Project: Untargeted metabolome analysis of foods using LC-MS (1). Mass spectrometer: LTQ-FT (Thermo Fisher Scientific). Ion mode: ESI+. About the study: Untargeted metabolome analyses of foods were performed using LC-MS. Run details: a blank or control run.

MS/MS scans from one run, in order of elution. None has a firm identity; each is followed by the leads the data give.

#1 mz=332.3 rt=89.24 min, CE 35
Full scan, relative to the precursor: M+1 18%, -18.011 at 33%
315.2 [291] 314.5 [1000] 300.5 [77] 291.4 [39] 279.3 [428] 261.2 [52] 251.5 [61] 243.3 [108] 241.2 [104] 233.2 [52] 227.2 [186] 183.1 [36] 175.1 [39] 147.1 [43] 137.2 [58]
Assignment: Best ion formula, uncertain: C18H38NO4+. The call may need more than this one scan.

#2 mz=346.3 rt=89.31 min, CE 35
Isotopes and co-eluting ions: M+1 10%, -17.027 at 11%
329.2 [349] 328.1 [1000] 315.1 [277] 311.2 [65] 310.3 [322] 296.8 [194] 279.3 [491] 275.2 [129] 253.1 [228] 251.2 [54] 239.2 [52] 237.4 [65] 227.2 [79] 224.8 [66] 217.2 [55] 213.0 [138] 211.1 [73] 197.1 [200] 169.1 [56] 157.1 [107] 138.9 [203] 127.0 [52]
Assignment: Best ion formula, uncertain: C18H36NO5+. The call may need more than this one scan.

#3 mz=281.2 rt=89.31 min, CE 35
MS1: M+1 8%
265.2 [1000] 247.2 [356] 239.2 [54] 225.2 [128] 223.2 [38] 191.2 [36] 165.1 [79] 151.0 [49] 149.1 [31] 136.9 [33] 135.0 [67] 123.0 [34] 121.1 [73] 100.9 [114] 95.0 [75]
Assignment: Best ion formula, uncertain: C18H33O2+. The call may need more than this one scan.

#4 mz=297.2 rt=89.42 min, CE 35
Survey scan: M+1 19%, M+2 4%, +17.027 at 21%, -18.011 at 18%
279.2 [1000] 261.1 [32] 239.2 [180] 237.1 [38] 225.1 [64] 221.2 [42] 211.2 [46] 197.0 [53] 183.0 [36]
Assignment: Best ion formula, uncertain: C18H33O3+. The call may need more than this one scan.

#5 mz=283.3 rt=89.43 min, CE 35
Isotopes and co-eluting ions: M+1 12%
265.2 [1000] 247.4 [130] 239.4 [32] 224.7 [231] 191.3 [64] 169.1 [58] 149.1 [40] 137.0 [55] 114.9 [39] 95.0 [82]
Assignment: Best ion formula, uncertain: C18H35O2+. The call may need more than this one scan.

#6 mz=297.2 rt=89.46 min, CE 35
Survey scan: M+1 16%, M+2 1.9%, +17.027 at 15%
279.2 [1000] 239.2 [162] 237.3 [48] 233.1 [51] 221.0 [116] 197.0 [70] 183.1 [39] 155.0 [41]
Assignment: Best ion formula, uncertain: C18H33O3+. The call may need more than this one scan.

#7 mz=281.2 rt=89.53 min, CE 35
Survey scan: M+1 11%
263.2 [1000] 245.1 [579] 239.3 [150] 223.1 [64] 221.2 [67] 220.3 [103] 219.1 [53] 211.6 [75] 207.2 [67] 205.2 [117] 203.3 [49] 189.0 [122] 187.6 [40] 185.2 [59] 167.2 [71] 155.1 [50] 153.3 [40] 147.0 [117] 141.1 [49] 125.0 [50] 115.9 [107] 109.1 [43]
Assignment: Best ion formula, uncertain: C18H33O2+. The call may need more than this one scan.

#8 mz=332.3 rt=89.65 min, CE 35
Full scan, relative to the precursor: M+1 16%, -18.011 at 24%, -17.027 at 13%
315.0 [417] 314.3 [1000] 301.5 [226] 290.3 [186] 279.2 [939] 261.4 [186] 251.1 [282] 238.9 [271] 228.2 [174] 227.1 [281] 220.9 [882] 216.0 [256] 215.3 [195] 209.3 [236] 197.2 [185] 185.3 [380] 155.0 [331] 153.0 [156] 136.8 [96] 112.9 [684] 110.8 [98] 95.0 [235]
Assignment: Best ion formula, uncertain: C18H38NO4+. The call may need more than this one scan.

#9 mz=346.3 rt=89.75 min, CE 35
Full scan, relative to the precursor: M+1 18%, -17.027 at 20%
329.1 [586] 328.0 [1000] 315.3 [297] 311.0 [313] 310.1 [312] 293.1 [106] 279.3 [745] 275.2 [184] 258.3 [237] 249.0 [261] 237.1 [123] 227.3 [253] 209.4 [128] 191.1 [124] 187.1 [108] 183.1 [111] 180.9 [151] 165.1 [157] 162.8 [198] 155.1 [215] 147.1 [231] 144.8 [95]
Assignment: Best ion formula, uncertain: C18H36NO5+. The call may need more than this one scan.

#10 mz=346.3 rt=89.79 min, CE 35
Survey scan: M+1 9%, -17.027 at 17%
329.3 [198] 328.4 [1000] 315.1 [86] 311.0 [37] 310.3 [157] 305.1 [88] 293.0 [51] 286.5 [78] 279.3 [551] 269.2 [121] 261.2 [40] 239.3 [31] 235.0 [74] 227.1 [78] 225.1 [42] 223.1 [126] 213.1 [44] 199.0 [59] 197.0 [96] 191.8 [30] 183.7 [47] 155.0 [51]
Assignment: Best ion formula, uncertain: C18H36NO5+. The call may need more than this one scan.

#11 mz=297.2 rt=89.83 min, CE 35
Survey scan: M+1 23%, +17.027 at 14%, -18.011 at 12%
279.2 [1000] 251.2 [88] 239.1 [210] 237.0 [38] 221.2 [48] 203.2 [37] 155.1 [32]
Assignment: Best ion formula, uncertain: C18H33O3+. The call may need more than this one scan.

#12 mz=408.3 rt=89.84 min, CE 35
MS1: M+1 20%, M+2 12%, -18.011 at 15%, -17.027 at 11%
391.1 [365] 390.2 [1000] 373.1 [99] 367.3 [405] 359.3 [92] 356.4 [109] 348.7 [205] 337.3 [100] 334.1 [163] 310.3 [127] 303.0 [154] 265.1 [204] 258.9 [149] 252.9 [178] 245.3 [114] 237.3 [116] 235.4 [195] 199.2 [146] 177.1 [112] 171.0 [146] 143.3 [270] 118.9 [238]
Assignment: Best ion formula, uncertain: C20H42NO5S+. The call may need more than this one scan.

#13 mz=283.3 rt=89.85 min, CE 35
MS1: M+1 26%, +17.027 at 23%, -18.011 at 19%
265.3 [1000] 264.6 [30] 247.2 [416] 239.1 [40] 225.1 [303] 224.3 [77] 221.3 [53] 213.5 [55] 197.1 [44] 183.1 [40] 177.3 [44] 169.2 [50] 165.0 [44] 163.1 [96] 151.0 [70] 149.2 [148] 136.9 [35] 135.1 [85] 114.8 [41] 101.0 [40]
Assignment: Best ion formula, uncertain: C18H35O2+. The call may need more than this one scan.

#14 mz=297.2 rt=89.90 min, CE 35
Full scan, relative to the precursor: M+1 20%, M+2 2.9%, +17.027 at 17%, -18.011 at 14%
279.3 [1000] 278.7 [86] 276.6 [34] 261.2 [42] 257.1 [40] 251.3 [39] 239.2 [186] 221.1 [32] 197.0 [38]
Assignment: Best ion formula, uncertain: C18H33O3+. The call may need more than this one scan.

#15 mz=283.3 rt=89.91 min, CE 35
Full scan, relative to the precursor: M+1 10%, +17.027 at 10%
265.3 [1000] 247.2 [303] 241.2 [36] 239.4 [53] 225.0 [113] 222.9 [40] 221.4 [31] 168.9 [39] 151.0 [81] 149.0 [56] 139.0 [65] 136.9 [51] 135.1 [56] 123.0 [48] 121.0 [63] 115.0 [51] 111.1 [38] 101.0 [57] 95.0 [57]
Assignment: Best ion formula, uncertain: C18H35O2+. The call may need more than this one scan.

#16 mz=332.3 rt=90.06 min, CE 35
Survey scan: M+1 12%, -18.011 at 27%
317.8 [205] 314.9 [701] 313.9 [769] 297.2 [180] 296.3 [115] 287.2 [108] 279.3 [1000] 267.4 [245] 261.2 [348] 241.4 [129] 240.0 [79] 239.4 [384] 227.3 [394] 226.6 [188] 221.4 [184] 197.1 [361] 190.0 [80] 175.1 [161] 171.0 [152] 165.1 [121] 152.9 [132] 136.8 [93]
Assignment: Best ion formula, uncertain: C18H38NO4+. The call may need more than this one scan.

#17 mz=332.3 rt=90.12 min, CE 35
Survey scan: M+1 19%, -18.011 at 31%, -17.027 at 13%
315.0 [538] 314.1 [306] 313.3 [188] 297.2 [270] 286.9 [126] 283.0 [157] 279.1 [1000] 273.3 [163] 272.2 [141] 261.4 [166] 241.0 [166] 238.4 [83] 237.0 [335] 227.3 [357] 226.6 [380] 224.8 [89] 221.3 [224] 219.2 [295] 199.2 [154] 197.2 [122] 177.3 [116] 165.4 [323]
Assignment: Best ion formula, uncertain: C18H38NO4+. The call may need more than this one scan.

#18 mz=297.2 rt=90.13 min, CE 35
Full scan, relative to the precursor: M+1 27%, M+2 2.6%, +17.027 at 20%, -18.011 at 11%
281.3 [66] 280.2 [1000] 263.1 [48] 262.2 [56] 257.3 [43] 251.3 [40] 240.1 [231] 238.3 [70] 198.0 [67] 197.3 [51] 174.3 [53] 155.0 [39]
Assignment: Composition C18H33O3+; not identified further. This scan alone may not settle the call.

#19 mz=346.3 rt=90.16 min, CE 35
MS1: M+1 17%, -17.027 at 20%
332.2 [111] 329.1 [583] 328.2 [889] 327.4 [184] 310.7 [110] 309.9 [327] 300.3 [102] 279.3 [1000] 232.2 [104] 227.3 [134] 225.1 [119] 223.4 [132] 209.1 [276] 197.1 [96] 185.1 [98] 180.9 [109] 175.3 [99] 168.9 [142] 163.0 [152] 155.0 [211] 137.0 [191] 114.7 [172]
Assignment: Best ion formula, uncertain: C18H36NO5+. The call may need more than this one scan.

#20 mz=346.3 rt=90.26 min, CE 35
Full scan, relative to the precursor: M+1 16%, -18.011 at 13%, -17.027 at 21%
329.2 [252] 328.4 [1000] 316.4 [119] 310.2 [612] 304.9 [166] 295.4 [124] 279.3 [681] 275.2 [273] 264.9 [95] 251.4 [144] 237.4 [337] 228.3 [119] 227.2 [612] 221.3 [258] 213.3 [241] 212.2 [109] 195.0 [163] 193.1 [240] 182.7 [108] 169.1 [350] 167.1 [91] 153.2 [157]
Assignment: Best ion formula, uncertain: C18H36NO5+. The call may need more than this one scan.

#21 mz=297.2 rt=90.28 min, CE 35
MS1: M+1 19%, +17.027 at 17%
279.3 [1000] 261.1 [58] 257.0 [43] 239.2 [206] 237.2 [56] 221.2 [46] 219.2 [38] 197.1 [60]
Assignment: Composition C18H33O3+; not identified further. This scan alone may not settle the call.

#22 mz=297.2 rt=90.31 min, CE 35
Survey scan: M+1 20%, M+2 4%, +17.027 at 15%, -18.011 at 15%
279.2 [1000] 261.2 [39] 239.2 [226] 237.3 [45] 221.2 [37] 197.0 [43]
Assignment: Composition C18H33O3+; not identified further. This scan alone may not settle the call.
